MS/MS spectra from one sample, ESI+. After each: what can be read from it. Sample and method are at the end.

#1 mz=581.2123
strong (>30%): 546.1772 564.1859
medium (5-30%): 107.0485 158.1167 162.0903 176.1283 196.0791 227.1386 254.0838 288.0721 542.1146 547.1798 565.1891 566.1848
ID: Neutral losses: NH3 to 564.1859, H2O + NH3 to 546.1772. By mass alone: 158.1167 C8H16NO2+, 107.0485 C7H7O+. No confident formula. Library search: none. RT = 374 s

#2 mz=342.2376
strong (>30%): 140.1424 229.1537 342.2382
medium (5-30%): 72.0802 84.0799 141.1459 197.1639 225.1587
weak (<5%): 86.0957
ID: Ion C17H32N3O4+, likely [M+H]+ of C17H31N3O4; structure open. Estimated probability 0.83. RT = 332 s.
Peaks:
  72.0802 C4H10N+
  84.0799 C5H10N+
  86.0957 C5H12N+
  140.1424 C9H18N+
  197.1639 C11H21N2O+
  225.1587 C12H21N2O2+
  229.1537 C11H21N2O3+
  342.2382 precursor

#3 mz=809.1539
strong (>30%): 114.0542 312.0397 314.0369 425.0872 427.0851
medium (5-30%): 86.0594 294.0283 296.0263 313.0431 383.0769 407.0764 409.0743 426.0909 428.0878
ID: By mass alone: 114.0542 C5H8NO2+, 86.0594 C4H8NO+. No confident formula. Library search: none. RT = 272 s

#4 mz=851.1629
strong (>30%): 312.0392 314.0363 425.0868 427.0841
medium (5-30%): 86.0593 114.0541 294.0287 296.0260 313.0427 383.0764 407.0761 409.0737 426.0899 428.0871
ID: By mass alone: 114.0541 C5H8NO2+, 86.0593 C4H8NO+. No confident formula. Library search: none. RT = 275 s

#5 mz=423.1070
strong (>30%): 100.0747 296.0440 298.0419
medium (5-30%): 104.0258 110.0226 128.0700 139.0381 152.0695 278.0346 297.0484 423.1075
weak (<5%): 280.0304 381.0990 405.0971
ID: By mass alone: 152.0695 C8H10NO2+, 139.0381 C7H7O3+, 128.0700 C6H10NO2+, 110.0226 C5H4NO2+. Ranked ion formulas (unconfirmed): C19H20N4NaO4S+ 0.13. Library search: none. RT = 336 s

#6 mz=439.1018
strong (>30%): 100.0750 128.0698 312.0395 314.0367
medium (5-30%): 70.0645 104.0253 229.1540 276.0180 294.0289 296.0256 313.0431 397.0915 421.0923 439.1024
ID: Neutral losses: H2O to 421.0923. By mass alone: 128.0698 C6H10NO2+, 100.0750 C5H10NO+, 70.0645 C4H8N+. Ranked ion formulas (unconfirmed): C19H20N4NaO5S+ 0.17. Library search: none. RT = 303 s

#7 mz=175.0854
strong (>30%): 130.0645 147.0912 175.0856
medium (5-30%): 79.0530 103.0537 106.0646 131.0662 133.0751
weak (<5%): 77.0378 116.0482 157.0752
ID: Likely edaravone, CC1=NN(c2ccccc2)C(=O)C1 (C10H10N2O, [M+H]+). Estimated probability 0.87. RT = 303 s.
Peaks:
  77.0378 C6H5+ phenyl
  79.0530 C6H7+ from *c1ccccc1
  103.0537 C8H7+
  106.0646 C7H8N+
  116.0482 C8H6N+
  130.0645 C9H8N+
  133.0751 C8H9N2+
  147.0912 C9H11N2+
  157.0752 C10H9N2+
  175.0856 precursor
Possible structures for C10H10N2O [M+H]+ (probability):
  edaravone, CC1=NN(c2ccccc2)C(=O)C1: 87%
  6-Phenyl-2,3,4,5-tetrahydropyridazin-3-one, O=C1CCC(c2ccccc2)=NN1: 5%
  other: 8%

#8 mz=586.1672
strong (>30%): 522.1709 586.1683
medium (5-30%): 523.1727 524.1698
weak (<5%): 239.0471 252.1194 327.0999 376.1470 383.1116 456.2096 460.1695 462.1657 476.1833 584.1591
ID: The ion is C23H37N3NaO7S3+. Another ion of the same compound would help confirm this. RT = 372 s

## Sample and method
Sample origin: Burkholderia
MS platform: impact
Time: 48 h
Extract: ethyl acetate
Strain: Burkholderia thailandensis E264
Medium: LB
Dataset: Burkholderia trimethoprim LB
Accession: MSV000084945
